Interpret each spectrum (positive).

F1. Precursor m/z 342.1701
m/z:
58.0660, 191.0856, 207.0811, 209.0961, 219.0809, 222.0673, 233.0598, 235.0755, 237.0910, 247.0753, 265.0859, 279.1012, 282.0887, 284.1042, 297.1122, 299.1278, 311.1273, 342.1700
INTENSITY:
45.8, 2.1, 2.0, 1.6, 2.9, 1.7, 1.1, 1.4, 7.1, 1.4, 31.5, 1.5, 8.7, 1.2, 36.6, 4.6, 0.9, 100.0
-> Composition C20H24NO4+; not identified further. Likely class: Aporphines. (p = 1.00).
Peak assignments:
  58.0660 C3H8N+
  191.0856 C15H11+
  207.0811 C15H11O+
  237.0910 C16H13O2+
  265.0859 C17H13O3+
  282.0887 C17H14O4+•
  297.1122 C18H17O4+
  299.1278 C18H19O4+
  342.1700 C20H24NO4+ (precursor)
Possible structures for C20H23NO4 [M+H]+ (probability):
  Magnoflorine, COc1cc2c3c(c1[O-])-c1c(ccc(OC)c1O)CC3[N+](C)(C)CC2: 0.30
  none of these: 0.70

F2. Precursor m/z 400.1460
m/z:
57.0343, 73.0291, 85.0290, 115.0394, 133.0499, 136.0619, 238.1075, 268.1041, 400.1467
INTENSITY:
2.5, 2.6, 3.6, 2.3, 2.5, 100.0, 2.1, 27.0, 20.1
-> Tentatively Nc1ncnc2c1ncn2C1OC(COC2OC(CO)C(O)C2O)C(O)C1O or a related isomer (C15H21N5O8, [M+H]+). Likely class: Purine nucleosides. (p = 0.51).
Peak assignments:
  136.0619 C5H6N5+
  268.1041 C10H14N5O4+
  400.1467 C15H22N5O8+ (precursor)
Possible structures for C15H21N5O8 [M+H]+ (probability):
  Nc1ncnc2c1ncn2C1OC(COC2OC(CO)C(O)C2O)C(O)C1O: 0.34
  Nc1ncnc2c1ncn2C1OC(CO)C(OC2OC(CO)C(O)C2O)C1O: 0.18
  Nc1ncnc2c1ncn2C1OC(CO)C(O)C1OC1OC(CO)C(O)C1O: 0.11
  Nc1ncnc2c1ncn2C1OC(COC2OCC(O)C(O)C2O)C(O)C1O: 0.04
  OCC1OC(Nc2ncnc3c2ncn3C2OC(CO)C(O)C2O)C(O)C1O: 0.04
  none of these: 0.29

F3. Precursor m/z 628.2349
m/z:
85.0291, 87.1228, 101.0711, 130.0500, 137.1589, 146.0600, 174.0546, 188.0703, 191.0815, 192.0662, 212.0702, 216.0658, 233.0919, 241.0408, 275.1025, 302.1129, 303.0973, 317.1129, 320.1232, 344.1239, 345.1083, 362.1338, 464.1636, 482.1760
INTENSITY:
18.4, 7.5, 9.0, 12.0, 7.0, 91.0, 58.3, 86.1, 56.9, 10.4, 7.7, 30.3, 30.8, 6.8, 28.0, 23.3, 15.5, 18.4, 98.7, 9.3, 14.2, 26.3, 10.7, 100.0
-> Small ions: 146.0600 C9H8NO+, 130.0500 C5H8NO3+, 101.0711 C4H9N2O+.

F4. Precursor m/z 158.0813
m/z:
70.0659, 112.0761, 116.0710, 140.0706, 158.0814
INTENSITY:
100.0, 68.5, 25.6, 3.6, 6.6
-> [M+H]+ of C7H11NO3, probably N-acetylproline, CC(=O)N1CCCC1C(=O)O. Likely class: Carboxylic acids and derivatives. (p = 0.82).
Peak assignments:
  70.0659 C4H8N+ pyrrolinium (proline/pyrrolidine immonium)
  112.0761 C6H10NO+
  116.0710 C5H10NO2+
  158.0814 C7H12NO3+ (precursor)
Possible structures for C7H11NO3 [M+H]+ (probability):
  N-acetylproline, CC(=O)N1CCCC1C(=O)O: 0.82
  none of these: 0.18

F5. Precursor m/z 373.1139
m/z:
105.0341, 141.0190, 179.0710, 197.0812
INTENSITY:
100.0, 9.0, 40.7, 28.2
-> Tentatively O=C(OCC(O)COC1OC(C(=O)O)C(O)C(O)C1O)c1ccccc1 or a related isomer (C16H20O10, [M+H]+). (p = 0.62).
Peak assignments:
  105.0341 C7H5O+
  141.0190 C6H5O4+
  179.0710 C10H11O3+
  197.0812 C10H13O4+
Possible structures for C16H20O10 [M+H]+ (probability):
  O=C(OCC(O)COC1OC(C(=O)O)C(O)C(O)C1O)c1ccccc1: 0.62
  O=C(OCC(CO)OC1OC(C(=O)O)C(O)C(O)C1O)c1ccccc1 (in silico): 0.07
  none of these: 0.31

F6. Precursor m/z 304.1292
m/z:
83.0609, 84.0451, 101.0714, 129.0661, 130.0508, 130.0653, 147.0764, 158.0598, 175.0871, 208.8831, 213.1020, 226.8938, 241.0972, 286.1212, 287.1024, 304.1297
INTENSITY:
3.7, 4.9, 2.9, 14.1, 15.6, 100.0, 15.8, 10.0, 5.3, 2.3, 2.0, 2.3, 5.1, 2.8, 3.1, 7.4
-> [M+H]+ of C15H17N3O4, probably indol-3-ylacetylglutamine, NC(=O)CCC(NC(=O)Cc1c[nH]c2ccccc12)C(=O)O. Likely class: Carboxylic acids and derivatives. (p = 0.72).
Peak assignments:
  84.0451 C4H6NO+
  129.0661 C5H9N2O2+
  130.0508 C5H8NO3+
  130.0653 C9H8N+ indolylmethyl (quinolinium)
  147.0764 C5H11N2O3+
  158.0598 C10H8NO+
  175.0871 C10H11N2O+
  241.0972 C14H13N2O2+
  304.1297 C15H18N3O4+ (precursor)
Possible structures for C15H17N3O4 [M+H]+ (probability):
  indol-3-ylacetylglutamine, NC(=O)CCC(NC(=O)Cc1c[nH]c2ccccc12)C(=O)O: 0.72
  none of these: 0.28

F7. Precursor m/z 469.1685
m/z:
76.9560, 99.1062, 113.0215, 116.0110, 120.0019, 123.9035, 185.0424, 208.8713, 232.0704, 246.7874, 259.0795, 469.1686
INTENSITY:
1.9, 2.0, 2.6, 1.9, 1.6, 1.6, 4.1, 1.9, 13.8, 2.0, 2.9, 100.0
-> Ion formula probably C20H30NaO11+. (p = 0.50).
Peak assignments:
  113.0215 C3H6NaO3+
  185.0424 C6H10NaO5+
  232.0704 C11H13NaO4+•
  259.0795 C9H16NaO7+
  469.1686 C20H30NaO11+ (precursor)
Possible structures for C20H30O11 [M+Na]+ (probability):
  COc1cc(C=CCO)cc(OC)c1OC(CO)COC1OC(CO)C(O)C(O)C1O: 0.11
  none of these: 0.89

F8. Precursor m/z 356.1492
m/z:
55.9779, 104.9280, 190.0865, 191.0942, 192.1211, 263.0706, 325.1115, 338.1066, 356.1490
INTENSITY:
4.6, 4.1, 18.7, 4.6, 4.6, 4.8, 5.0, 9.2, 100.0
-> Ion formula probably C20H22NO5+. (p = 0.67).
Peak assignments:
  190.0865 C11H12NO2+
  191.0942 C11H13NO2+•
  263.0706 C17H11O3+
  356.1490 C20H22NO5+ (precursor)

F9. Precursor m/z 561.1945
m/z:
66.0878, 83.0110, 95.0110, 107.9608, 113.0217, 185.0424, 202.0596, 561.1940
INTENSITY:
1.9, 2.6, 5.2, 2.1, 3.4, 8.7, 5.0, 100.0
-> [M+Na]+ of C26H34O12; probably COc1ccc(C(OC2OC(CO)C(O)C(O)C2O)C(CO)Oc2ccc(C=CCO)cc2OC)cc1O or a near isomer. (p = 0.85).
Peak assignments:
  83.0110 C2H4NaO2+
  95.0110 C3H4NaO2+
  113.0217 C3H6NaO3+
  185.0424 C6H10NaO5+
  202.0596 C10H11NaO3+•
  561.1940 C26H34NaO12+ (precursor)
Possible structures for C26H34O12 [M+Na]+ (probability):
  COc1ccc(C(OC2OC(CO)C(O)C(O)C2O)C(CO)Oc2ccc(C=CCO)cc2OC)cc1O: 0.18
  COc1cc(C(O)C(COC2OC(CO)C(O)C(O)C2O)Oc2ccc(C=CCO)cc2OC)ccc1O: 0.10
  none of these: 0.72

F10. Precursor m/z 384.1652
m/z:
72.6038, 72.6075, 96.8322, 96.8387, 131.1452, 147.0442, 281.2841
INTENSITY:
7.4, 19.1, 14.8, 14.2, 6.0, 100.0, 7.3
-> Ion formula probably C18H26NO8+. (p = 0.83).
Peak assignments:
  147.0442 C9H7O2+

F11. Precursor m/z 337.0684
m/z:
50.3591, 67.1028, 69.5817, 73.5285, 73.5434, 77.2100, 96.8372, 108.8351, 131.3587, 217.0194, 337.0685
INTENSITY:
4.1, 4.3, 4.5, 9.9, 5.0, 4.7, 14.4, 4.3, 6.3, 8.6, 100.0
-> Composition C14H18KO7+; not identified further. This ion alone may not settle the call.

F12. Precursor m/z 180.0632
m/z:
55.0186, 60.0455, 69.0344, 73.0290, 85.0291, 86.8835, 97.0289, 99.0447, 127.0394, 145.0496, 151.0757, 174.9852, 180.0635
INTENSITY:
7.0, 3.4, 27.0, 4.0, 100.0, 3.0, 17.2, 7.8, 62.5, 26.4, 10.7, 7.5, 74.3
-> Small ions: 127.0394 C6H7O3+, 99.0447 C5H7O2+, 97.0289 C5H5O2+.

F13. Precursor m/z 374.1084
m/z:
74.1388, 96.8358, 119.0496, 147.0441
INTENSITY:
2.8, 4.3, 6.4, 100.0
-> Ion formula probably C15H20NO10+. (p = 0.84).
Peak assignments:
  119.0496 C8H7O+
  147.0441 C9H7O2+
Possible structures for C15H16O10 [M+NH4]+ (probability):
  Coumaroyl + C6H9O8, O=C(C=Cc1ccc(O)cc1)OC(C(=O)O)C(O)C(O)C(O)C(=O)O: 0.35
  none of these: 0.65

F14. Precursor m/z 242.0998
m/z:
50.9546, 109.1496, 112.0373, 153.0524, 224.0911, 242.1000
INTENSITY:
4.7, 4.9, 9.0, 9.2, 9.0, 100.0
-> [M+Na]+ of C9H17NO5; probably pantothenic acid, CC(C)(CO)C(O)C(=O)NCCC(=O)O or a near isomer.

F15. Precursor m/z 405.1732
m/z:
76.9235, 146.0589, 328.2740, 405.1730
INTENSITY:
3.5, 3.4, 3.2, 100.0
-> Composition C16H30NaO10+; not identified further. This ion alone may not settle the call.

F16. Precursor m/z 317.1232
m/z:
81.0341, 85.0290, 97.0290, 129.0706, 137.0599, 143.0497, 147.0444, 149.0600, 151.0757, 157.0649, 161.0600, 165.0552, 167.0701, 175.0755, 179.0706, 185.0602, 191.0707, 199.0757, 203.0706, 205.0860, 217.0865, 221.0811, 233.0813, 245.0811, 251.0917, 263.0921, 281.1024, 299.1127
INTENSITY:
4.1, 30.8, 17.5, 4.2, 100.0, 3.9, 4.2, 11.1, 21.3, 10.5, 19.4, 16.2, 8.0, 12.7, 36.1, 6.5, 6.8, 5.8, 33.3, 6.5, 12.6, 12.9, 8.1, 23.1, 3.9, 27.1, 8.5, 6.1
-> Tentatively Hydroxytyrosol 1-O-glucoside, OCC1OC(OCCc2ccc(O)c(O)c2)C(O)C(O)C1O or a related isomer (C14H20O8, [M+H]+). (p = 0.51).
Peak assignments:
  81.0341 C5H5O+
  85.0290 C4H5O2+
  97.0290 C5H5O2+
  129.0706 C10H9+
  137.0599 C8H9O2+
  147.0444 C9H7O2+
  149.0600 C9H9O2+
  151.0757 C9H11O2+
  157.0649 C11H9O+
  161.0600 C10H9O2+
  165.0552 C9H9O3+
  167.0701 C9H11O3+
  175.0755 C11H11O2+
  179.0706 C10H11O3+
  185.0602 C12H9O2+
  191.0707 C11H11O3+
  199.0757 C13H11O2+
  203.0706 C12H11O3+
  205.0860 C12H13O3+
  217.0865 C13H13O3+
  221.0811 C12H13O4+
  233.0813 C13H13O4+
  245.0811 C14H13O4+
  263.0921 C14H15O5+
  281.1024 C14H17O6+
  299.1127 C14H19O7+

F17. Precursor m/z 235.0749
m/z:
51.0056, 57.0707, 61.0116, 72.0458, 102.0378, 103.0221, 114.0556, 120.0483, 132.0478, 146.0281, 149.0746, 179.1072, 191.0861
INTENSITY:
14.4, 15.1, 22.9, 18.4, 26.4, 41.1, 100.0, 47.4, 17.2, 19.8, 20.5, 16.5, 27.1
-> C8H15N2O4S+; most likely C8H14N2O4S as [M+H]+. No structure assigned. (p = 0.86).
Peak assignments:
  57.0707 C4H9+
  61.0116 C2H5S+
  102.0378 C4H8NS+
  103.0221 C4H7OS+
  114.0556 C5H8NO2+
  120.0483 C4H10NOS+
  132.0478 C5H10NOS+
  146.0281 C5H8NO2S+
  149.0746 C5H13N2OS+
  191.0861 C7H15N2O2S+
Possible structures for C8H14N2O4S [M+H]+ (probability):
  NCCC(=O)NCCSC(=O)CC(=O)O (in silico): 0.13
  none of these: 0.87

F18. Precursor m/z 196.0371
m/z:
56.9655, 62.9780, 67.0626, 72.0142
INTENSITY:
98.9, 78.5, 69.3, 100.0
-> Composition C7H11KNO3+; not identified further. This ion alone may not settle the call. Some main peaks are unassigned, so the spectrum may be mixed.

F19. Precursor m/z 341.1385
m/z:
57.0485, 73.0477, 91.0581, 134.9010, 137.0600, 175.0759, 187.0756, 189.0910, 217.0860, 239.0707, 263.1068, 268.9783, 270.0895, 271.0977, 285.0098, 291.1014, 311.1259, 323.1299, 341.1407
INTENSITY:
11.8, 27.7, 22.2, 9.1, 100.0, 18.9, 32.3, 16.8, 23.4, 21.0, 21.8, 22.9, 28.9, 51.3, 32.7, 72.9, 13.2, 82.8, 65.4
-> Tentatively pinoresinol, COc1cc(C2OCC3C(c4ccc(O)c(OC)c4)OCC23)ccc1O or a related isomer (C20H22O6, [M+H-H2O]+). (p = 0.57).
Peak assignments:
  137.0600 C8H9O2+
  175.0759 C11H11O2+
  187.0756 C12H11O2+
  189.0910 C12H13O2+
  217.0860 C13H13O3+
  239.0707 C15H11O3+
  263.1068 C18H15O2+
  270.0895 C16H14O4+•
  271.0977 C16H15O4+
  291.1014 C19H15O3+
  341.1407 C20H21O5+ (precursor)
Possible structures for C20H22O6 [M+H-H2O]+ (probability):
  pinoresinol, COc1cc(C2OCC3C(c4ccc(O)c(OC)c4)OCC23)ccc1O: 0.43
  COc1ccc(C2OCC3C(c4ccc(OC)c(O)c4)OCC23)cc1O: 0.05
  COc1cc(C2c3cc(O)c(OC)cc3CC3C(O)OCC23)ccc1O: 0.04
  none of these: 0.48
